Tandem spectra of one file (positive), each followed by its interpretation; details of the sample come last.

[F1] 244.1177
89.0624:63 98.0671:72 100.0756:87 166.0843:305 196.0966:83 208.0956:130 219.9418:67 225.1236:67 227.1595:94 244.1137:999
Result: Losses from the precursor: 2 H2O to 208.0956. Fragments with one fitting formula: 100.0756 C5H10NO+. Eluted at 0.8 min.

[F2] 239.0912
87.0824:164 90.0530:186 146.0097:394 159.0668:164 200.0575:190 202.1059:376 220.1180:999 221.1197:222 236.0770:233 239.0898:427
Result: Ion formula probably C12H15O5+. This ion alone may not settle the call. Much of the strong signal is not assigned to this ion. Eluted at 0.9 min.

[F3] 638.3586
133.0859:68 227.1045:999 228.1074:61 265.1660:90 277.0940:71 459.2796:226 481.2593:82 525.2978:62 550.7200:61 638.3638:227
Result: Composition C26H56NO16+; not identified further. Class: Organooxygen compounds. A better scan would help confirm this. Eluted at 2.6 min.
Annotated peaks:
- m/z 459.2796 C23H41NO8+•
- m/z 227.1045 C15H15O2+
- m/z 133.0859 C6H13O3+

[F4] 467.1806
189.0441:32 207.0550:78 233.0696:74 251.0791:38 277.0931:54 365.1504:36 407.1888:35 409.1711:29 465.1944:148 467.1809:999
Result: Not annotated. Eluted at 2.6 min.

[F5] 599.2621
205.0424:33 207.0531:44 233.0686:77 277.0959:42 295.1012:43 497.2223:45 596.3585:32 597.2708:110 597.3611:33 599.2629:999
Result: No annotation. Eluted at 2.9 min.

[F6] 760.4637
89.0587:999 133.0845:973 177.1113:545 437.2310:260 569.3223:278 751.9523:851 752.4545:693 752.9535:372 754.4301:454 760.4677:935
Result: Fragments with one fitting formula: 89.0587 C4H9O2+. Often a marker: 89.0587 (polyethylene glycol unit); isomers are possible. Eluted at 3.5 min.

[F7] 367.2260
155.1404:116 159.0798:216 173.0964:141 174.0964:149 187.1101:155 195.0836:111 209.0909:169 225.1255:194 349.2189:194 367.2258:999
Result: Composition C24H31O3+; not identified further. Eluted at 3.6 min.

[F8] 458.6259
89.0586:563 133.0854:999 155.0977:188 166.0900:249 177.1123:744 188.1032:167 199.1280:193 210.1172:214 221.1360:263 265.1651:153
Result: Fragments with one fitting formula: 133.0854 C6H13O3+, 89.0586 C4H9O2+. Often a marker: 133.0854 (polyethylene glycol unit), 89.0586 (polyethylene glycol unit); isomers are possible. Eluted at 3.7 min.

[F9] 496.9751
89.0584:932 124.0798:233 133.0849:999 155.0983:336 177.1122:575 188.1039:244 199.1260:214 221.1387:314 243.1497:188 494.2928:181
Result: Fragments with one fitting formula: 89.0584 C4H9O2+. Often a marker: 89.0584 (polyethylene glycol unit); isomers are possible. Eluted at 3.7 min.

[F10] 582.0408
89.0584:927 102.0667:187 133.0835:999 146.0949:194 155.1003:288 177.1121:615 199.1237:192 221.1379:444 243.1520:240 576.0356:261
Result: Fragments with one fitting formula: 146.0949 C10H12N+, 89.0584 C4H9O2+. Often a marker: 89.0584 (polyethylene glycol unit); isomers are possible. Eluted at 3.9 min.

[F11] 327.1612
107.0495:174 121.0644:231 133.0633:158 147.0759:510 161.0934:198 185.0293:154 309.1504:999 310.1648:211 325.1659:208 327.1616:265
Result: Ion formula probably C18H20FN4O+. A better scan would help confirm this. Eluted at 4.2 min.

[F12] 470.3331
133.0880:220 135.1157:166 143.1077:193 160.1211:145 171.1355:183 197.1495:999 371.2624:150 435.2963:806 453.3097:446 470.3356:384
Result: Ion formula probably C22H48NO9+. A better scan would help confirm this. Eluted at 4.2 min.

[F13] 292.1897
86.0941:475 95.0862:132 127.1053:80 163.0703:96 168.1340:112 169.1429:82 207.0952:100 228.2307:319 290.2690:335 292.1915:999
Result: Fragments with one fitting formula: 169.1429 C8H17N4+. Eluted at 4.3 min.

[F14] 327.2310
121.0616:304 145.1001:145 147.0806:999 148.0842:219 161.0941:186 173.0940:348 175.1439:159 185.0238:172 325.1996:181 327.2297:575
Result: Composition C22H31O2+; not identified further. Eluted at 4.3 min.

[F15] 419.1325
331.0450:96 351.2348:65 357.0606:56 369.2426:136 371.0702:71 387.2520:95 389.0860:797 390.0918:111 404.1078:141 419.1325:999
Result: Ion C21H23O9+, likely [M+H]+ of C21H22O9; structure open. Eluted at 4.4 min.
Annotated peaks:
- m/z 419.1325 C21H23O9+ (precursor)
- m/z 404.1078 C20H20O9+•
- m/z 389.0860 C19H17O9+

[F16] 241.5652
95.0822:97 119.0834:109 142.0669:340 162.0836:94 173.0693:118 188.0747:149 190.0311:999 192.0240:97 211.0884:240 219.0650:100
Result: Unknown. Eluted at 4.5 min.

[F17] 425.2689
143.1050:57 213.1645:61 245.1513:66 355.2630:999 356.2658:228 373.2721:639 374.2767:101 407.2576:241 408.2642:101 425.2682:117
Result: Composition C27H37O4+; not identified further. A better scan would help confirm this. Eluted at 4.7 min.

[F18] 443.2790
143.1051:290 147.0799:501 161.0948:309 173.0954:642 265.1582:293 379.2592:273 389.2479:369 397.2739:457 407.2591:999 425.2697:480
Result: Ion C27H39O5+, likely [M+H]+ of C27H38O5; structure open. Eluted at 4.7 min.

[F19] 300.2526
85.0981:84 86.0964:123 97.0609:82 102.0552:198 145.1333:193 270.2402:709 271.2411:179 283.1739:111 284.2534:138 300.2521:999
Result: Composition C17H34NO3+; not identified further. Eluted at 4.8 min.

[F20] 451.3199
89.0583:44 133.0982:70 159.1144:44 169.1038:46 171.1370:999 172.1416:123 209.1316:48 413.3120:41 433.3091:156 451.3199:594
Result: Ion formula probably C30H43O3+. Eluted at 4.9 min.
Annotated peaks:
- m/z 451.3199 C30H43O3+ (precursor)
- m/z 433.3091 C30H41O2+
- m/z 209.1316 C16H17+
- m/z 171.1370 C10H19O2+

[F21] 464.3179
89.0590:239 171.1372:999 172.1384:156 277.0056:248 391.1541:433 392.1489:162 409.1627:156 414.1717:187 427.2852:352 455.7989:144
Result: Fragments with one fitting formula: 171.1372 C10H19O2+, 89.0590 C4H9O2+. Often a marker: 89.0590 (polyethylene glycol unit); isomers are possible. Eluted at 5.1 min.

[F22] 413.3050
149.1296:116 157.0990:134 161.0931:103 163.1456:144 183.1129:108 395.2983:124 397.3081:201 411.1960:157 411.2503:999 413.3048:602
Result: Ion formula probably C27H41O3+. Much of the strong signal is not assigned to this ion. Eluted at 5.1 min.

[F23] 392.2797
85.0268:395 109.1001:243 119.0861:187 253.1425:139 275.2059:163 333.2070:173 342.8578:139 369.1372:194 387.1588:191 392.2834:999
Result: Fragments with one fitting formula: 109.1001 C8H13+. Eluted at 5.5 min.

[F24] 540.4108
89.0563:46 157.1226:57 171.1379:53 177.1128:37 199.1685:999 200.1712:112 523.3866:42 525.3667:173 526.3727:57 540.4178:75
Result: Ion C27H58NO9+, likely [M+NH4]+ of C27H54O9; structure open. A better scan would help confirm this. Eluted at 5.7 min.
Possible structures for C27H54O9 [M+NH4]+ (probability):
- 0.11 C=CCOCC(C)OCC(C)OCC(C)OCC(C)OCC(C)OCC(C)OCC(C)OCC(C)O (in silico)
- 0.06 CCC(C)(C)C(=O)OCCCOCCCOCCCOCCCOCCCOCCCOCCCO
- 0.05 C=CCOC(C)COC(C)COC(C)COC(C)COC(C)COC(C)COC(C)COC(C)CO (in silico)
- 0.78 not listed
Annotated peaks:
- m/z 199.1685 C12H23O2+

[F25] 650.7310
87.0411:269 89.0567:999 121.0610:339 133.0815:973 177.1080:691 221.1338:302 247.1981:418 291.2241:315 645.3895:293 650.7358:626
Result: No annotation. Eluted at 6.1 min.

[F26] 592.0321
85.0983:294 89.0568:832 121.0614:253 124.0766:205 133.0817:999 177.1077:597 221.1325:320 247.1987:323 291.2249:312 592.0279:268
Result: Not annotated. Eluted at 6.1 min.

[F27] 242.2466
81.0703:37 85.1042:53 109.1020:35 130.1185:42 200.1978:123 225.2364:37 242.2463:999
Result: Ion formula probably C15H32NO+. A better scan would help confirm this. Eluted at 6.6 min.

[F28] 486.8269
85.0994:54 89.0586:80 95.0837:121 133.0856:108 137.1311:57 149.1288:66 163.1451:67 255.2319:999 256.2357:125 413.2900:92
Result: Fragments with one fitting formula: 137.1311 C10H17+, 133.0856 C6H13O3+, 89.0586 C4H9O2+. Eluted at 6.8 min.

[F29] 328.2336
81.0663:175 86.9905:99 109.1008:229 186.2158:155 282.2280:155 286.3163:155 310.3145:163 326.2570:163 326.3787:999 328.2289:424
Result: Fragments with one fitting formula: 109.1008 C8H13+. Eluted at 7.1 min.

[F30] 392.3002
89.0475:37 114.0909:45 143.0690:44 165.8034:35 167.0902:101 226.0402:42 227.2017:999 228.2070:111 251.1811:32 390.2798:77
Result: Ion formula probably C20H42NO6+. This ion alone may not settle the call. Eluted at 7.1 min.

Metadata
Organism or sample type: Homo sapiens
MS platform: maXis
Study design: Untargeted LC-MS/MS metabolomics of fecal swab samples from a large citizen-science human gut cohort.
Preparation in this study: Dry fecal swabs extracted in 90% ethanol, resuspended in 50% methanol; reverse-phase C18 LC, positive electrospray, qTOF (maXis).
Material: feces
Extract: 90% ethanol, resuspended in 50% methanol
Clinical group: unhealthy (not otherwise specified)
Dataset: AmericanGut3K dataset
